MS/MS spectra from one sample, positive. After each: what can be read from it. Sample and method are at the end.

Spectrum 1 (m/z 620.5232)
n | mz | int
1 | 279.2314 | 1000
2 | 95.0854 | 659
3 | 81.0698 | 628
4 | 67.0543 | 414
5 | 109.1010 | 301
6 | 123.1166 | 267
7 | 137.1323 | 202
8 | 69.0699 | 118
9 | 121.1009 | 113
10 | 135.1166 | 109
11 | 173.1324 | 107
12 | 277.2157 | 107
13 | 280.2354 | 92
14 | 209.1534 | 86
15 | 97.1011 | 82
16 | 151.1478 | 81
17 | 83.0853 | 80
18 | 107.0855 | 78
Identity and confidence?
C38H70NO5+; most likely C38H66O5 as [M+NH4]+. No structure assigned. Retention 588 s.

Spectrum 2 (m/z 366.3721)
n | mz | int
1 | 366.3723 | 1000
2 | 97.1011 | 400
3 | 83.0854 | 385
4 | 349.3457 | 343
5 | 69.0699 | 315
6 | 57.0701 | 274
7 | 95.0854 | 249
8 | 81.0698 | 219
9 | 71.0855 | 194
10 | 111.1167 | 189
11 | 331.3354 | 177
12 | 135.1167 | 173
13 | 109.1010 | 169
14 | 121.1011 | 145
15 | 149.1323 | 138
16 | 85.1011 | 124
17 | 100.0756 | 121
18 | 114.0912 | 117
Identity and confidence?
Neutral losses: NH3 to 349.3457, H2O + NH3 to 331.3354. Assigned ions: 349.3457 C24H45O+, 97.1011 C7H13+, 95.0854 C7H11+, 83.0854 C6H11+, 69.0699 C5H9+, 57.0701 C4H9+. C24H48NO+; most likely C24H47NO as [M+H]+. No structure assigned. Class: Fatty Acyls. Retention 588 s.

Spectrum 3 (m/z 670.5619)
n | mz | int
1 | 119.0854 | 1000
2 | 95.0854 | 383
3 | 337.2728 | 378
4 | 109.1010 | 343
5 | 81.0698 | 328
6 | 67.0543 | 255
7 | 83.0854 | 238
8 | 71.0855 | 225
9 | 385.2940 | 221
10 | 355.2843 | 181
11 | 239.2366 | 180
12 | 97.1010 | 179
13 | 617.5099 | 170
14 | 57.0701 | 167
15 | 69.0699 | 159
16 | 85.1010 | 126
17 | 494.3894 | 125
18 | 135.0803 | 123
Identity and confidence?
C39H76NO7+; most likely C39H72O7 as [M+NH4]+. No structure assigned. Retention 588 s.

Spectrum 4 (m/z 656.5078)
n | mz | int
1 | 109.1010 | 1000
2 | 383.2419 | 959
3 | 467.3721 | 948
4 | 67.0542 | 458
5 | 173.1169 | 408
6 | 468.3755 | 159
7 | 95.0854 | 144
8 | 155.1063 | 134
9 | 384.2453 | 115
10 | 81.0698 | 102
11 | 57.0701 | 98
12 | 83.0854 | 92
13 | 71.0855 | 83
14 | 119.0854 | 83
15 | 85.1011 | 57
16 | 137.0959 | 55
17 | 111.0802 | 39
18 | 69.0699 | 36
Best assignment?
Ion formula probably C37H70NO8+. Retention 588 s.

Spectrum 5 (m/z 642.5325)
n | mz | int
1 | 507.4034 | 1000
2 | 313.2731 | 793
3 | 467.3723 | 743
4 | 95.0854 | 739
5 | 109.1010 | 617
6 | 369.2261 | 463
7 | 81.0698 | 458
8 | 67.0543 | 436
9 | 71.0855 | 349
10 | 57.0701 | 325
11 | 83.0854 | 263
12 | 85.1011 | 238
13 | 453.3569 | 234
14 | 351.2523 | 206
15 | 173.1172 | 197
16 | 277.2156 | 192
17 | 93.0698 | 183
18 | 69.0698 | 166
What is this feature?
Ion formula probably C37H72NO7+. Retention 589 s.

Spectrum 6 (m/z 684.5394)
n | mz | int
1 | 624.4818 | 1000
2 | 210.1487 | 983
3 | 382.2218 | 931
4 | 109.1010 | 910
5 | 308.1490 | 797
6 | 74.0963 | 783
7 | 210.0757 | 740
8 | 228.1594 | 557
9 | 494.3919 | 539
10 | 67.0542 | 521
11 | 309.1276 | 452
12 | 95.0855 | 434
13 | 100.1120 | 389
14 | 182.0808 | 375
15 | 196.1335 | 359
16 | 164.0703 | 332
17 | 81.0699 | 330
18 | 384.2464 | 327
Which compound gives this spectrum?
Ion formula probably C39H74NO8+. A better scan would help confirm this. Retention 589 s.

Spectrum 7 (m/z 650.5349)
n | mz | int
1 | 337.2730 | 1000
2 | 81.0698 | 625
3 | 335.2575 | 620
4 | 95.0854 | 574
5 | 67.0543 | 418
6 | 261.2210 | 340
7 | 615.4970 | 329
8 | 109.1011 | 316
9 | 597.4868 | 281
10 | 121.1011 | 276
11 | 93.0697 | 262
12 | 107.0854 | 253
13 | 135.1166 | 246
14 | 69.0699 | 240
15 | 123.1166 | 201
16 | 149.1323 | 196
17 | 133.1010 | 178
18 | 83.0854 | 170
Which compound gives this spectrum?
Neutral losses: H2O + NH3 to 615.4970. Ion formula probably C39H72NO6+. Retention 589 s.

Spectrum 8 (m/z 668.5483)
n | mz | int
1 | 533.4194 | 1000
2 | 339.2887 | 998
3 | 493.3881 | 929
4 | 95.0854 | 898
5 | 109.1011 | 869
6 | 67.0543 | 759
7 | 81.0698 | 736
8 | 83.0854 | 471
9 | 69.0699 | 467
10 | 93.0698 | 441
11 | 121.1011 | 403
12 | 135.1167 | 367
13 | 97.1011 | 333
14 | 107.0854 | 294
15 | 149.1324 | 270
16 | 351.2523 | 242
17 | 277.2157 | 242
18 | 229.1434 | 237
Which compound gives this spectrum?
Fragments: 493.3881 C30H53O5+, 339.2887 C21H39O3+, 109.1011 C8H13+, 95.0854 C7H11+, 81.0698 C6H9+, 67.0543 C5H7+. Ion formula probably C39H74NO7+. Retention 590 s.

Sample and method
Source: Alternaria
Mass spectrometer: Q Exactive
Sample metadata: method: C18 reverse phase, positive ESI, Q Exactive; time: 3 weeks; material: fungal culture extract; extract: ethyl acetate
Project: Chemical and Genetic Fungal Diversity
Keywords: LCMS, ALTERNARIA
